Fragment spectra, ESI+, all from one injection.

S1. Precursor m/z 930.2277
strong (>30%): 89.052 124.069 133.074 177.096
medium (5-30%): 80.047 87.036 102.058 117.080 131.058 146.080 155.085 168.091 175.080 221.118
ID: Low-mass fragments fit 155.085 C12H11+, 146.080 C6H12NO3+. RT = 5.5 min

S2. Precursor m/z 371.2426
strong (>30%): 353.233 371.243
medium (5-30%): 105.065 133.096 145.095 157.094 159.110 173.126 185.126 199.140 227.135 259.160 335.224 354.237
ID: Low-mass fragments fit 105.065 C3H9N2O2+. RT = 5.6 min

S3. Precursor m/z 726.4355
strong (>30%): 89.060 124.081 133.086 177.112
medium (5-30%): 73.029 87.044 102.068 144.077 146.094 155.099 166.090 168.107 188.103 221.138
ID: Low-mass fragments fit 133.086 C6H13O3+, 89.060 C4H9O2+, 87.044 C4H7O2+, 73.029 C3H5O2+. Commonly read as 133.086 (polyethylene glycol unit), 89.060 (polyethylene glycol unit), though other structures fit. RT = 5.7 min

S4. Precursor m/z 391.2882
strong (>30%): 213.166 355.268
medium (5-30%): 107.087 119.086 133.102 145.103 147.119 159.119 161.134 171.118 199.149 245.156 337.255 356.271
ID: Losses from the precursor: 2 H2O to 355.268, 3 H2O to 337.255. RT = 5.7 min

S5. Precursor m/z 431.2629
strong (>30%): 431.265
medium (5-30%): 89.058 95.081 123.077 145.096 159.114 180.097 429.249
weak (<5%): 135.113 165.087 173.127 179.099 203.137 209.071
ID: Low-mass fragments fit 145.096 C6H13N2O2+, 135.113 C5H15N2O2+. RT = 5.7 min

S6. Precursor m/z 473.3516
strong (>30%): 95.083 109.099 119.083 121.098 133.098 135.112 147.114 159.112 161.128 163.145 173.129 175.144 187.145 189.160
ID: Low-mass fragments fit 161.128 C7H17N2O2+, 135.112 C5H15N2O2+. RT = 5.9 min

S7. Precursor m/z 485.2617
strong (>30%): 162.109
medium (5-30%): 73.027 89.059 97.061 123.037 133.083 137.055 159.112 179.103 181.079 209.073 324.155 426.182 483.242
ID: Low-mass fragments fit 159.112 C7H15N2O2+, 89.059 C4H9O2+. RT = 5.9 min

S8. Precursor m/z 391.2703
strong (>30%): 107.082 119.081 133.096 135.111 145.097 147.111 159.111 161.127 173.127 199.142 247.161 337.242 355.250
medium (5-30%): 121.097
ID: Losses from the precursor: 2 H2O to 355.250. Low-mass fragments fit 145.097 C6H13N2O2+, 133.096 C5H13N2O2+, 121.097 C4H13N2O2+, 119.081 C4H11N2O2+. RT = 6.0 min

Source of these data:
Sample origin: Homo sapiens
Acquired on: maXis
Study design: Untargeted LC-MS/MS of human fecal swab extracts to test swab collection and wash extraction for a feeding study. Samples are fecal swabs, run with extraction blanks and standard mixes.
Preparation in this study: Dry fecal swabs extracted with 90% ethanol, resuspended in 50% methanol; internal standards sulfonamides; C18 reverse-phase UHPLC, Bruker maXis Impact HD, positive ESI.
Material: feces (swab extract)
Extract: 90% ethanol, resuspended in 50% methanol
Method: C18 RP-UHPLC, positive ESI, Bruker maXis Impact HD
Data set: feeding study
